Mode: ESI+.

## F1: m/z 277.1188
277.1196	100	precursor
259.1100	36
231.1134	34	C13H15N2O2+ (loss of CH2O2)
217.0981	9	C12H13N2O2+ (loss of C2H4O2)
230.9571	7
245.0924	6	C13H13N2O3+ (loss of CH4O)
204.1382	5
212.9471	3
233.1289	3	C13H17N2O2+ (loss of CO2)
245.1298	3
Which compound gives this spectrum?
Ion formula C14H17N2O4+; adduct and structure open. (p = 1.00). Retention 2.3 min.

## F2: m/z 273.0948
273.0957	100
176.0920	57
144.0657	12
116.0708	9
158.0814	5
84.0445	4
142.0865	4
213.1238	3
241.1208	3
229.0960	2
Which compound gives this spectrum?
Small ions: 144.0657 C6H10NO3+, 142.0865 C7H12NO2+, 116.0708 C5H10NO2+, 84.0445 C4H6NO+. Formula: undetermined. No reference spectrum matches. Retention 2.3 min.

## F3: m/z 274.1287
88.0759	100	C4H10NO+
256.1157	26
167.0342	23
256.1562	19
84.0445	18	C4H6NO+
139.0393	13	C7H7O3+
128.0707	12	C6H10NO2+
177.0954	10
196.0973	9	C10H14NO3+ (loss of C2H6O3)
232.9281	9
Best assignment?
Ion formula C12H20NO6+; adduct and structure open. This scan alone may not settle the call. (p = 0.97). Retention 2.4 min.

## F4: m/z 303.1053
303.1055	100	precursor
243.0844	5	C9H16NaO6+ (loss of C2H4O2)
285.0938	3
201.1240	1
243.1373	1
285.1485	1
155.0321	1	C5H8NaO4+
98.0604	1
171.0634	1	C6H12NaO4+
185.0792	1	C7H14NaO4+
Which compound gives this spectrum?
Likely formula C11H20O8 ([M+Na]+, ion C11H20NaO8+). (p = 0.89). Retention 2.4 min.

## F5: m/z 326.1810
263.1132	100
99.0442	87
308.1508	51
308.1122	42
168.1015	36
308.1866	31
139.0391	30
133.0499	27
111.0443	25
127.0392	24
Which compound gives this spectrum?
Small ions: 133.0499 C5H9O4+, 111.0443 C6H7O2+, 99.0442 C5H7O2+. Formula: undetermined. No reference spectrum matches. Retention 2.5 min.

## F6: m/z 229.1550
229.1547	100	precursor
132.1021	21	C6H14NO2+ (loss of C5H7NO)
169.1335	10	C9H17N2O+ (loss of C2H4O2)
130.0867	4	C6H12NO2+ (loss of C5H9NO)
116.0708	4	C5H10NO2+
212.1293	3	C11H18NO3+ (loss of NH3)
86.0963	3	C5H12N+
109.0650	3	C7H9O+
197.1276	3
197.0647	3
Best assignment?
Likely formula C11H20N2O3 ([M+H]+, ion C11H21N2O3+). Likely class: Carboxylic acids and derivatives. (p = 0.81). Retention 2.7 min.

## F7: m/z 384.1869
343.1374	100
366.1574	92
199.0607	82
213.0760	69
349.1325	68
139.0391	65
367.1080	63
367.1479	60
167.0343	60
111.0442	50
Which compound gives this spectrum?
Small ions: 139.0391 C7H7O3+, 111.0442 C6H7O2+. Formula: undetermined. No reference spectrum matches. Retention 2.8 min.

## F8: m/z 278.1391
278.1398	100	precursor
246.1111	5
218.1176	5	C13H16NO2+ (loss of C2H4O2)
260.1279	4	C15H18NO3+ (loss of H2O)
264.0876	3
260.0902	3
218.0816	2	C12H12NO3+ (loss of C3H8O)
204.1390	2	C13H18NO+ (loss of C2H2O3)
146.0966	2	C10H12N+
260.1661	2
Annotation?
Best ion formula, uncertain: C15H20NO4+. (p = 0.89). Retention 3.0 min.

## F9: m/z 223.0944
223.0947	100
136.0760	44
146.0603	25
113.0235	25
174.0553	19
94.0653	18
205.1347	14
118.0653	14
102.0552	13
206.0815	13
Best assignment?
Best ion formula, uncertain: C10H16NaO4+. This scan alone may not settle the call. Retention 3.1 min.

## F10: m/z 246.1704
228.1023	100
126.0551	50	C6H8NO2+
200.1074	49
99.0443	45	C5H7O2+
86.0967	37	C5H12N+
85.0286	36	C4H5O2+
185.0838	29
183.1023	27	C10H15O3+ (loss of C2H9NO)
87.0999	24
131.0706	23	C6H11O3+
Annotation?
Best ion formula, uncertain: C12H24NO4+. (p = 0.59). Retention 3.1 min.

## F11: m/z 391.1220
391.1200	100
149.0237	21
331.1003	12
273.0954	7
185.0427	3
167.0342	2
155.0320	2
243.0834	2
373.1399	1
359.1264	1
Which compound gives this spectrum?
Mass differences fit C2H4O2 to 331.1003. Tentative formulas, best first: C14H24NaO11+ 0.19; C20H23O6S+ 0.11. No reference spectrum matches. Retention 3.1 min.

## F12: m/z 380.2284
124.0760	100	C7H10NO+
83.0494	30	C5H7O+
188.1284	28	C9H18NO3+
126.0916	22	C7H12NO+
88.0759	21	C4H10NO+
132.1021	20	C6H14NO2+
156.1025	11	C8H14NO2+
112.0760	9	C6H10NO+
96.0808	7	C6H10N+
128.1072	6	C7H14NO+
Annotation?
Likely formula C17H33NO8 ([M+H]+, ion C17H34NO8+). (p = 0.81). Retention 3.3 min.

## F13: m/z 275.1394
275.1406	100	precursor
162.0764	69
86.0966	69	C5H12N+
102.0552	41	C4H8NO2+
257.1291	19	C15H17N2O2+ (loss of H2O)
215.1180	12	C13H15N2O+ (loss of C2H4O2)
146.1178	7
243.1134	5	C14H15N2O2+ (loss of CH4O)
239.1179	4	C15H15N2O+ (loss of 2 H2O)
109.0650	4	C7H9O+
Annotation?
Ion formula C15H19N2O3+; adduct and structure open. (p = 0.99). Retention 3.3 min.

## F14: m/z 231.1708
132.1022	100	C6H14NO2+ (loss of C5H9NO)
86.0967	21	C5H12N+
118.0865	20	C5H12NO2+
216.0900	18
101.0600	12	C5H9O2+
231.1730	12	precursor
100.1123	12	C6H14N+
188.0942	11
153.0552	8
143.0708	8	C7H11O3+ (loss of C4H12N2)
Identity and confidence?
Likely formula C11H22N2O3 ([M+H]+, ion C11H23N2O3+). Likely class: Carboxylic acids and derivatives. (p = 0.75). Retention 3.4 min.

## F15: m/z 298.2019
298.2023	100	precursor
280.1913	44	C16H26NO3+ (loss of H2O)
280.1193	5
262.1808	4	C16H24NO2+ (loss of 2 H2O)
280.1572	4
180.1386	4	C11H18NO+
284.0775	4
212.1283	4	C11H18NO3+ (loss of C5H10O)
266.1044	4
220.0977	3
Best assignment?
Best ion formula, uncertain: C16H28NO4+. (p = 0.81). Retention 3.4 min.

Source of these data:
Source given for the study: environmental samples
MS platform: Q Exactive
Preparation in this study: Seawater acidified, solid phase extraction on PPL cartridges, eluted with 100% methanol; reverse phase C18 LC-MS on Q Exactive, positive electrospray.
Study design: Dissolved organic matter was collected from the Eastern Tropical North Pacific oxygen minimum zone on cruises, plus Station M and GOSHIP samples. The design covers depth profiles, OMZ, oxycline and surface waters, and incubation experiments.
Sample: extract: solid phase extraction (PPL), methanol; method: C18 reverse phase, Q Exactive, positive ESI; setting: Station M; material: dissolved organic matter from seawater (PPL extract)
Study: Lab ETNP 2017 and 2018
Repository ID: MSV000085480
